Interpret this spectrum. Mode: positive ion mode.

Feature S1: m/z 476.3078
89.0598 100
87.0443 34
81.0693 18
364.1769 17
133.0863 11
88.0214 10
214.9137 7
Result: Likely decaethylene glycol, OCCOCCOCCOCCOCCOCCOCCOCCOCCOCCO (C20H42O11, [M+NH4]+). Class: Organooxygen compounds. Confidence 0.84.
Peak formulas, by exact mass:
- 81.0693 = C6H9+
- 87.0443 = C4H7O2+
- 89.0598 = C4H9O2+ from *CCOCCO
- 133.0863 = C6H13O3+ from *CCOCCOCCO
Possible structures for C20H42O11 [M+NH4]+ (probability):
- decaethylene glycol, OCCOCCOCCOCCOCCOCCOCCOCCOCCOCCO (84%)
- COC(COCCOCCOCCOCCOCCOCCOCCOCCO)OC (7%)
- not listed (9%)
